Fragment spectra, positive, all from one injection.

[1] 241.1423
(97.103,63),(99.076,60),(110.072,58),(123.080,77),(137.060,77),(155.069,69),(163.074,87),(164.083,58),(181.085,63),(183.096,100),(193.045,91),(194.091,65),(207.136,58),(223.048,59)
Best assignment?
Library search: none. Formula: undetermined. Retention time: 105 s.

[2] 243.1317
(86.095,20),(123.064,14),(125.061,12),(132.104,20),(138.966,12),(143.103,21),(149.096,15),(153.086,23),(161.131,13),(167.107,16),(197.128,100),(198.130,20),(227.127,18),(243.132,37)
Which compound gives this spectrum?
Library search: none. Formula: undetermined. Small ions: 86.095 C5H12N+. Often a marker: 86.095 (leucine or isoleucine immonium); isomers are possible. Retention time: 137 s.

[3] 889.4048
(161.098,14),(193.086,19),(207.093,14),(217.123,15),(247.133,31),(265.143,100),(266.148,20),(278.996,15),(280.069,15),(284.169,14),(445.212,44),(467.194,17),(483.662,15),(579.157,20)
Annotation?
Ion formula probably C42H65O20+. Another ion of the same compound would help confirm this. Retention time: 156 s.
Peak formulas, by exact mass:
m/z 467.194 C16H35O15+
m/z 445.212 C32H29O2+
m/z 278.996 C8H7O11+
m/z 265.143 C15H21O4+
m/z 247.133 C15H19O3+
m/z 217.123 C14H17O2+
m/z 193.086 C11H13O3+

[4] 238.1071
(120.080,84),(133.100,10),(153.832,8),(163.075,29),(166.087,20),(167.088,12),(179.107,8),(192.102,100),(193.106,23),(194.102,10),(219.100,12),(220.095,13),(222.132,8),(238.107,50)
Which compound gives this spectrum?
[M+H]+ of C12H15NO4; probably N-lactoyl-phenylalanine, CC(O)C(=O)NC(Cc1ccccc1)C(=O)O or a near isomer. Class: Carboxylic acids and derivatives. Retention time: 169 s.
Candidates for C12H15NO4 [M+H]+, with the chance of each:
N-lactoyl-phenylalanine, CC(O)C(=O)NC(Cc1ccccc1)C(=O)O 43%
other 57%
Peak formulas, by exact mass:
m/z 238.107 C12H16NO4+ precursor
m/z 220.095 C12H14NO3+ (loss of H2O)
m/z 192.102 C11H14NO2+ (loss of CH2O2)
m/z 179.107 C11H15O2+ (loss of CHNO2)
m/z 163.075 C10H11O2+ (loss of C2H5NO2)
m/z 133.100 C10H13+
m/z 120.080 C8H10N+

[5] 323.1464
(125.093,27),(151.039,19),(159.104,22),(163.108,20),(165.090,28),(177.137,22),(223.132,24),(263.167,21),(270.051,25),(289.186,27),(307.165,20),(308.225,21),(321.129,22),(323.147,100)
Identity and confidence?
Ion formula probably C15H24NaO6+. Retention time: 172 s.

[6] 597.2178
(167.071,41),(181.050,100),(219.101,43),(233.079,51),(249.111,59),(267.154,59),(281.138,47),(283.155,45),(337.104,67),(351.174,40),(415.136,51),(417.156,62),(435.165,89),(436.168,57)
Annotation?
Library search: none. Formula candidates: C22H38N4O13P+ (100% of fragment height). Mass differences fit C6H10O5 to 435.165. Retention time: 178 s.

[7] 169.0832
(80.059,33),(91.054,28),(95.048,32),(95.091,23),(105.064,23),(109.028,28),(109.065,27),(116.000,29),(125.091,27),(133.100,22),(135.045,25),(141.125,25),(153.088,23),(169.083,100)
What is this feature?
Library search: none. Formula: undetermined. Small ions: 109.028 C6H5O2+. Retention time: 185 s.

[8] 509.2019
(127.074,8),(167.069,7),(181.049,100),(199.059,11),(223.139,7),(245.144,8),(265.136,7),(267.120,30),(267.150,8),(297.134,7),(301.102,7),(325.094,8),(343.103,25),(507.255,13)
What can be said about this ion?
C25H33O11+; most likely C25H32O11 as [M+H]+. No structure assigned. Class: Tannins. A better scan would help confirm this. Retention time: 203 s.
Peak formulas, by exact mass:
m/z 343.103 C15H19O9+
m/z 267.120 C14H19O5+
m/z 199.059 C9H11O5+
m/z 181.049 C9H9O4+
m/z 167.069 C9H11O3+

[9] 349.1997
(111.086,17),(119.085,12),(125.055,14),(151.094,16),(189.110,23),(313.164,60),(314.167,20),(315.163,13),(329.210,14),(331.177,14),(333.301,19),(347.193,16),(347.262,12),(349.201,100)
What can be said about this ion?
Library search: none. Formula: undetermined. Small ions: 119.085 C9H11+. Retention time: 220 s.

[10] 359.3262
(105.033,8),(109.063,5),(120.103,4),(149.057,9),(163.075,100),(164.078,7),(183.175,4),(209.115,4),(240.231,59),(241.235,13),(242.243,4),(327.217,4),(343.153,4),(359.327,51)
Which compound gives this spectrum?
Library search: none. Formula candidates: C20H43N2O3+ (39% of fragment height). Retention time: 274 s.

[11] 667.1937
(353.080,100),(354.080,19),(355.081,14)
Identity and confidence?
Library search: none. Formula candidates: C24H35N4O18+ (82% of fragment height). Retention time: 327 s.

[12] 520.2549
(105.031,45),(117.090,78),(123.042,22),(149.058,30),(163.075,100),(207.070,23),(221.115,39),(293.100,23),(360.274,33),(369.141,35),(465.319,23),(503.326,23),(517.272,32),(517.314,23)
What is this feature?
Ion formula probably C27H38NO9+. Another ion of the same compound would help confirm this. Retention time: 344 s.

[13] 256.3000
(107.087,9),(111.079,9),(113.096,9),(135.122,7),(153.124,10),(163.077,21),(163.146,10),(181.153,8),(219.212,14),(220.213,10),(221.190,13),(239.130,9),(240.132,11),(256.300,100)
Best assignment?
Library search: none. Formula: undetermined. Retention time: 345 s.

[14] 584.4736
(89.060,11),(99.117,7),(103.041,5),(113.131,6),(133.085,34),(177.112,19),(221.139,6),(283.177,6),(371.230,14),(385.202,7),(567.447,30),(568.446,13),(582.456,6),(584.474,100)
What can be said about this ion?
[M+NH4]+ of C30H62O9; probably CCCCCCCCCCCCCCOCCOCCOCCOCCOCCOCCOCCOCCO or a near isomer. Retention time: 415 s.
Candidates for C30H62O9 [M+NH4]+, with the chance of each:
CCCCCCCCCCCCCCOCCOCCOCCOCCOCCOCCOCCOCCO 71%
other 29%
Peak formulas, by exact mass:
m/z 584.474 C30H66NO9+ precursor
m/z 567.447 C30H63O9+ (loss of NH3)
m/z 283.177 C15H25NO4+•
m/z 221.139 C13H19NO2+•
m/z 177.112 C8H17O4+
m/z 133.085 C6H13O3+
m/z 99.117 C7H15+
m/z 89.060 C4H9O2+

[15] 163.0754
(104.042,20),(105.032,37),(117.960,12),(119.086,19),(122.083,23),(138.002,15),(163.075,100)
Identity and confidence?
Ion formula probably C10H11O2+. Retention time: 433 s.

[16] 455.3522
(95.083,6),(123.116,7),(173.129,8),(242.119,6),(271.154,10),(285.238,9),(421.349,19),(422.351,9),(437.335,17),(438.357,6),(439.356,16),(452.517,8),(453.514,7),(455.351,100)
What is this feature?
Composition C30H47O3+; not identified further. Retention time: 443 s.

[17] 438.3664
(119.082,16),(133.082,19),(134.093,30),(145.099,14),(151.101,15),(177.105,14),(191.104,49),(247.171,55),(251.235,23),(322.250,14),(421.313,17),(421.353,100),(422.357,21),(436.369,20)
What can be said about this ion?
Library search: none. Formula: undetermined. Retention time: 446 s.

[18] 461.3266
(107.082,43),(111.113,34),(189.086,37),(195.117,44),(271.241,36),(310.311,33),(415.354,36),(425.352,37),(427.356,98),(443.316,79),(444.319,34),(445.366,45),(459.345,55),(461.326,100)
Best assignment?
Ion formula probably C28H45O5+. Much of the strong signal is not assigned to this ion. Retention time: 465 s.

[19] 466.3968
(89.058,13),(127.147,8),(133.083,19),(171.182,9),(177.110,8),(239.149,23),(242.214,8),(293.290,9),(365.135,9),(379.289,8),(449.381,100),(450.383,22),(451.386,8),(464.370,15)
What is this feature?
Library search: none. Formula: undetermined. Small ions: 127.147 C9H19+. Retention time: 469 s.

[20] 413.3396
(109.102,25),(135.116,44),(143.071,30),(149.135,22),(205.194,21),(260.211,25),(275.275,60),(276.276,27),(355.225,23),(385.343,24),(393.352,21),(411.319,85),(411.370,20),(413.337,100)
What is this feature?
Ion formula probably C28H45O2+. A better scan would help confirm this. Much of the strong signal is not assigned to this ion. Retention time: 485 s.

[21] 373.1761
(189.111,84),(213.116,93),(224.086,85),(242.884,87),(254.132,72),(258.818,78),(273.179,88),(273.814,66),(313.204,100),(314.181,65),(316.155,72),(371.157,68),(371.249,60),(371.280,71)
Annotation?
Ion formula probably C20H25N2O5+. Another ion of the same compound would help confirm this. Much of the strong signal is not assigned to this ion. Retention time: 596 s.

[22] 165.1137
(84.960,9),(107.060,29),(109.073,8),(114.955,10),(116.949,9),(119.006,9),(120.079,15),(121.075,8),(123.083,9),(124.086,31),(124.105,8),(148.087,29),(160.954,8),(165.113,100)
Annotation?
Composition C8H13N4+; not identified further. Retention time: 597 s.

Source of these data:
Organism or sample type: Homo sapiens
Mass spectrometer: maXis
Preparation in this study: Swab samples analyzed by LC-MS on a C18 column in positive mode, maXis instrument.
Method: C18 column, positive mode, maXis
Material: skin swab, foot
Data set: Surferbiome London
Tags: surferbiome, american gut
